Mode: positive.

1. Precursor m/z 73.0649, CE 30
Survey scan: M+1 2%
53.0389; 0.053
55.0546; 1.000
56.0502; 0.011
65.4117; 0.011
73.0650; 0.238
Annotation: Ion formula C4H9O+; adduct and structure open. Observed at 14.2 min.
Peaks:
  55.0546 C4H7+ (H2O lost)
  73.0650 precursor
Candidates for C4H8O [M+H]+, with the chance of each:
  Butanone, CCC(C)=O (15%)
  2-methylpropanal, CC(C)C=O (13%)
  Butanal, CCCC=O (5%)
  something else (67%)

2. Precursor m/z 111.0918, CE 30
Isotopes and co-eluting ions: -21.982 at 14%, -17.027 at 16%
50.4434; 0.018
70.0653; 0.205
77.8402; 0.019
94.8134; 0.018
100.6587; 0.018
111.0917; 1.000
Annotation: Ion formula C6H11N2+; adduct and structure open. A better scan would help confirm this. Observed at 14.0 min.
Peaks:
  70.0653 C4H8N+ (C2H3N lost)
  111.0917 precursor

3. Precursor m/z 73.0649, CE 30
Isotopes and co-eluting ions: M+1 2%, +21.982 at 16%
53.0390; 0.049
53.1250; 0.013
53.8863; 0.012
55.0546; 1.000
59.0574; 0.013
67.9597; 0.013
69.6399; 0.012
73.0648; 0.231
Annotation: Ion formula C4H9O+; adduct and structure open. Observed at 14.1 min.
Peaks:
  55.0546 C4H7+ (H2O lost)
  73.0648 precursor
Candidates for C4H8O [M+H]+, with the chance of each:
  2-methylpropanal, CC(C)C=O (14%)
  Butanone, CCC(C)=O (7%)
  Butanal, CCCC=O (3%)
  something else (76%)

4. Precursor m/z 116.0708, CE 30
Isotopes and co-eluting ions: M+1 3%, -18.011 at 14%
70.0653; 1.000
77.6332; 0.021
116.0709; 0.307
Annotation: Likely formula C5H9NO2 ([M+H]+, ion C5H10NO2+). Class: Carboxylic acids and derivatives. A better scan would help confirm this. Observed at 14.2 min.
Peaks:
  70.0653 C4H8N+ (CH2O2 lost)
  116.0709 precursor
Candidates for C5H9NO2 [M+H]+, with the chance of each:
  Proline, O=C(O)C1CCCN1 (32%)
  something else (68%)

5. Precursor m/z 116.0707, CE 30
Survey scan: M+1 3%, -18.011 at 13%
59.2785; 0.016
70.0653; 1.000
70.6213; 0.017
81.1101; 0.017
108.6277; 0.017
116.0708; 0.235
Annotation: [M+H]+ of C5H9NO2, probably Proline, O=C(O)C1CCCN1. Class: Carboxylic acids and derivatives. A better scan would help confirm this. Observed at 14.2 min.
Peaks:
  70.0653 C4H8N+ pyrrolinium (proline/pyrrolidine immonium)
  116.0708 precursor
Candidates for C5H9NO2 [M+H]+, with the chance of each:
  Proline, O=C(O)C1CCCN1 (84%)
  something else (16%)

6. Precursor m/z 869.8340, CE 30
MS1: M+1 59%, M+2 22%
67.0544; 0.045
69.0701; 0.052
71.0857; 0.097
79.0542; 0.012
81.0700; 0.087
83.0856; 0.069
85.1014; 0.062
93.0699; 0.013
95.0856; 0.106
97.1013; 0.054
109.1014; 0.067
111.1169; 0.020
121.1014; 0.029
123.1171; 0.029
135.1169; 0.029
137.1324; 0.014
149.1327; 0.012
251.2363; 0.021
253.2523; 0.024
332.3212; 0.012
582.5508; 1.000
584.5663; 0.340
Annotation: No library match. No formula scored well. By mass alone: 109.1014 C8H13+, 97.1013 C7H13+, 95.0856 C7H11+, 85.1014 C6H13+, 83.0856 C6H11+, 81.0700 C6H9+, 71.0857 C5H11+, 69.0701 C5H9+. Observed at 14.1 min.

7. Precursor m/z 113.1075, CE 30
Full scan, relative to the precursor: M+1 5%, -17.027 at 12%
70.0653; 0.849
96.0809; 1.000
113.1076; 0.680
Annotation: Ion formula C6H13N2+; adduct and structure open. Observed at 14.2 min.
Peaks:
  70.0653 C4H8N+ (C2H5N lost)
  96.0809 C6H10N+ (NH3 lost)
  113.1076 precursor
Candidates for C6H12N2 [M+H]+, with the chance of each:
  2,4,5-trimethyl-2,3-dihydro-1H-imidazole, CC1=C(C)NC(C)N1 (7%)
  5,6-dimethyl-1,2,3,6-tetrahydropyrazine, CC1=NCCNC1C (7%)
  1,2,3,6,7,8-hexahydro-1,4-diazocine, C1=NCCNCCC1 (7%)
  1-[(2R)-pyrrolidin-2-yl]ethanimine, CC(=N)C1CCCN1 (3%)
  something else (76%)

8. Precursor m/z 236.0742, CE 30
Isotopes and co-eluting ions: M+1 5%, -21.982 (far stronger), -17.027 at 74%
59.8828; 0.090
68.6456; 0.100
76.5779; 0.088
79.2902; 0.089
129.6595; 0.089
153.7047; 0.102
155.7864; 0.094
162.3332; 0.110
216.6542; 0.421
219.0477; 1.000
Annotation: [M+NH4]+ of C12H10O2S, probably Diphenylsulfone, O=S(=O)(c1ccccc1)c1ccccc1. A better scan would help confirm this. Observed at 14.1 min.
Peaks:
  219.0477 C12H11O2S+ (NH3 lost)
Candidates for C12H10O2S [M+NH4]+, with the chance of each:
  Diphenylsulfone, O=S(=O)(c1ccccc1)c1ccccc1 (89%)
  something else (11%)

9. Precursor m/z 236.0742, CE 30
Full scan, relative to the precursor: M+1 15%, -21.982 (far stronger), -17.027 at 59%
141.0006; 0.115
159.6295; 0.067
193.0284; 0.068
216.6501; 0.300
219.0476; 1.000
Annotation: Ion formula C12H14NO2S+; adduct and structure open. Observed at 14.1 min.
Peaks:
  141.0006 C6H5O2S+ (C6H9N lost)
  219.0476 C12H11O2S+ (NH3 lost)

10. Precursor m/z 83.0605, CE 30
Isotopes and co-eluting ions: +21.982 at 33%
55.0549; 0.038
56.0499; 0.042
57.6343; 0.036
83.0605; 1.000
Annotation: Likely formula C4H6N2 ([M+H]+, ion C4H7N2+). Observed at 14.0 min.

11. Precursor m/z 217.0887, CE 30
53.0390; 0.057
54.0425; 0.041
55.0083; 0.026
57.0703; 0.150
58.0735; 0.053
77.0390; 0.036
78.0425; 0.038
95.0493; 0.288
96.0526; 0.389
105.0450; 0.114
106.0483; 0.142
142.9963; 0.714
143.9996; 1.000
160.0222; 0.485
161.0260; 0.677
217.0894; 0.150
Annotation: Likely magnesium adduct ion: MgC4H16N3O4Na+. Observed at 14.1 min.

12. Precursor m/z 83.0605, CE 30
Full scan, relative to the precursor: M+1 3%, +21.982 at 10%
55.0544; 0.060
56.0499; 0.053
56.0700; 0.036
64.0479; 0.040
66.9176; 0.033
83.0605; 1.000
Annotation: Likely formula C4H6N2 ([M+H]+, ion C4H7N2+). Observed at 14.1 min.

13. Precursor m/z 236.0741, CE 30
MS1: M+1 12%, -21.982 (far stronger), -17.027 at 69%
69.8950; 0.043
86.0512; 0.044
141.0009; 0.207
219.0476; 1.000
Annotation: Tentative composition C12H14NO2S+. Observed at 14.0 min.
Peaks:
  141.0009 C6H5O2S+ (C6H9N lost)
  219.0476 C12H11O2S+ (NH3 lost)

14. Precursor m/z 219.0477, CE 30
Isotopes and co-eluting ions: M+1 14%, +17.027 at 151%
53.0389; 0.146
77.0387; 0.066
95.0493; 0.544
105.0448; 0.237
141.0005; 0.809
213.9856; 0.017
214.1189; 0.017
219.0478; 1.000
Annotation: [M+H]+ of C12H10O2S, probably Diphenylsulfone, O=S(=O)(c1ccccc1)c1ccccc1. Class: Benzene and substituted derivatives. Observed at 14.1 min.
Peaks:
  53.0389 C4H5+
  77.0387 C6H5+ phenyl
  95.0493 C6H7O+
  141.0005 C6H5O2S+ from *S(=O)(=O)c1ccccc1
  219.0478 precursor
Candidates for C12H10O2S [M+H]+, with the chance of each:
  Diphenylsulfone, O=S(=O)(c1ccccc1)c1ccccc1 (90%)
  something else (10%)

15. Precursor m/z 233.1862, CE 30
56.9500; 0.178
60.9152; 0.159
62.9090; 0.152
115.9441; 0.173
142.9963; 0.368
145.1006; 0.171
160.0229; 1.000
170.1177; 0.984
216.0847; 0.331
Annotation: Tentative composition C11H25N2O3+. Some main peaks are unassigned, so the spectrum may be mixed. Observed at 14.1 min.

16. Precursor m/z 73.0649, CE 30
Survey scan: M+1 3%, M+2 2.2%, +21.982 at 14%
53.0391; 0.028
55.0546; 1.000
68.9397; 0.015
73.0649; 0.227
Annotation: Ion formula C4H9O+; adduct and structure open. Observed at 14.1 min.
Peaks:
  55.0546 C4H7+ (H2O lost)
  73.0649 precursor
Candidates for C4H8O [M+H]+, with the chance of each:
  2-methylpropanal, CC(C)C=O (14%)
  Butanone, CCC(C)=O (8%)
  Butanal, CCCC=O (3%)
  something else (75%)

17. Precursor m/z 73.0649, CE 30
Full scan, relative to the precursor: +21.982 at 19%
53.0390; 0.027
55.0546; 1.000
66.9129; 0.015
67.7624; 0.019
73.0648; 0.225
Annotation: Ion formula C4H9O+; adduct and structure open. Observed at 14.0 min.
Peaks:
  55.0546 C4H7+ (H2O lost)
  73.0648 precursor
Candidates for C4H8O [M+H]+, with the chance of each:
  2-methylpropanal, CC(C)C=O (14%)
  Butanone, CCC(C)=O (8%)
  Butanal, CCCC=O (4%)
  something else (74%)

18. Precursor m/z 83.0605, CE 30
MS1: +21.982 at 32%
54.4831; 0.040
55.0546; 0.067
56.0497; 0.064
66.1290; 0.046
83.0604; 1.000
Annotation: Likely formula C4H6N2 ([M+H]+, ion C4H7N2+). Observed at 14.2 min.

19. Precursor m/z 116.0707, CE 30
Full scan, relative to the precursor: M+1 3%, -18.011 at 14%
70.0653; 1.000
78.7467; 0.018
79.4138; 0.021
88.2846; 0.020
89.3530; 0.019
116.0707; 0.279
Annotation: Likely formula C5H9NO2 ([M+H]+, ion C5H10NO2+). A better scan would help confirm this. Observed at 14.1 min.
Peaks:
  70.0653 C4H8N+ (CH2O2 lost)
  116.0707 precursor
Candidates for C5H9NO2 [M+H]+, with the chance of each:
  Proline, O=C(O)C1CCCN1 (32%)
  something else (68%)

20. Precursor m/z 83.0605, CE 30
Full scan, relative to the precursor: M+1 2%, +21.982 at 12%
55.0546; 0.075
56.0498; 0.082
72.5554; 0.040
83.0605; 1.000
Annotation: Likely formula C4H6N2 ([M+H]+, ion C4H7N2+). Observed at 14.0 min.

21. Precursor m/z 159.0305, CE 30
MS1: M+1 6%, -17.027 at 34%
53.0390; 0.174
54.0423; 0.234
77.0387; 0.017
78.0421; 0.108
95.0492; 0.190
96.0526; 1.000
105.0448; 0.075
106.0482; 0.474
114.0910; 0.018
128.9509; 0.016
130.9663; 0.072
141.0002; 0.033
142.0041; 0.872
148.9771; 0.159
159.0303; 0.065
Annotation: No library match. No formula scored well. Neutral losses: NH3 to 142.0041. By mass alone: 95.0492 C6H7O+, 53.0390 C4H5+. Observed at 14.2 min.

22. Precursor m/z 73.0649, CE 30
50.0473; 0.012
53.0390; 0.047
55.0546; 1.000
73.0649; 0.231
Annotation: Ion formula C4H9O+; adduct and structure open. Observed at 14.2 min.
Peaks:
  55.0546 C4H7+ (H2O lost)
  73.0649 precursor
Candidates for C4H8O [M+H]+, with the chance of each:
  2-methylpropanal, CC(C)C=O (14%)
  Butanone, CCC(C)=O (7%)
  Butanal, CCCC=O (4%)
  something else (75%)

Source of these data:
Source: Arabidopsis thaliana
MS platform: Thermo Q Exactive HF hybrid Orbitrap
Method: HILIC amide, positive mode
Material: plant tissue
Project: Arabidopsis Nit1 knockout metabolomics
